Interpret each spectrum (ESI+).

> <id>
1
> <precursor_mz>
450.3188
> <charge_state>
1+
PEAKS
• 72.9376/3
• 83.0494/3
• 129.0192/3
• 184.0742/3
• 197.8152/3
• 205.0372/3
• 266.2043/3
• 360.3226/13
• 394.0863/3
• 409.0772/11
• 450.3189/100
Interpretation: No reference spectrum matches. Formula: undetermined. By mass alone: 129.0192 C5H5O4+, 83.0494 C5H7O+. It comes off at 479 s.

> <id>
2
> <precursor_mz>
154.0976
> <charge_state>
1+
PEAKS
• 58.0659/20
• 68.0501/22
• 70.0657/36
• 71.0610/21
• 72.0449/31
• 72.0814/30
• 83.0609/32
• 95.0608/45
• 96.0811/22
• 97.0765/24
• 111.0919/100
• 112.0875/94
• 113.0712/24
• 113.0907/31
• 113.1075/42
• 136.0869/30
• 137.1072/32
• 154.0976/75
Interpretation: Likely formula C7H11N3O ([M+H]+, ion C7H12N3O+). It comes off at 607 s.
Fragment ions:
m/z 154.0976 precursor
m/z 136.0869 C7H10N3+
m/z 113.0712 C5H9N2O+
m/z 112.0875 C5H10N3+
m/z 111.0919 C6H11N2+
m/z 97.0765 C5H9N2+
m/z 96.0811 C6H10N+
m/z 95.0608 C5H7N2+
m/z 83.0609 C4H7N2+
m/z 72.0814 C4H10N+
m/z 72.0449 C3H6NO+
m/z 71.0610 C3H7N2+
m/z 70.0657 C4H8N+
m/z 68.0501 C4H6N+
m/z 58.0659 C3H8N+
Structure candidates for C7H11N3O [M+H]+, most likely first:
0.37 N-Acetylhistamine, CC(=O)NCCc1c[nH]cn1
0.63 not listed

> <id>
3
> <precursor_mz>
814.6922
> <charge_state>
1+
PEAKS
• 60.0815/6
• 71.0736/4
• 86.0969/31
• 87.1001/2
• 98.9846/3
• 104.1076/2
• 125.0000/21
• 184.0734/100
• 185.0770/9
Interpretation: [M+H]+ of SM 42:2;O2, C47H93N2O6P. What was isolated is the M+1 isotope of that ion. It comes off at 493 s.

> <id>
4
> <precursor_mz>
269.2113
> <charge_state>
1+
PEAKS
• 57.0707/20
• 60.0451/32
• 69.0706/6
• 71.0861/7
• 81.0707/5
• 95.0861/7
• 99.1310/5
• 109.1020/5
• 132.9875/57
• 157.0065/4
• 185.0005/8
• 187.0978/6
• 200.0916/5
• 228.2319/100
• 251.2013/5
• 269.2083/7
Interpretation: Tentative composition C16H29O3+. This scan alone may not settle the call. Some main peaks are unassigned, so the spectrum may be mixed. It comes off at 682 s.

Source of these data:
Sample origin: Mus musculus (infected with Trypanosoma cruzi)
Instrument: Q Exactive
Sample: treatment: carnitine; latitude and longitude as deposited: 35.19 N, 97.44 W; health: acute Chagas disease; method: polar C18, positive mode, Q Exactive; extract: methanol (100%); material: blood plasma
Data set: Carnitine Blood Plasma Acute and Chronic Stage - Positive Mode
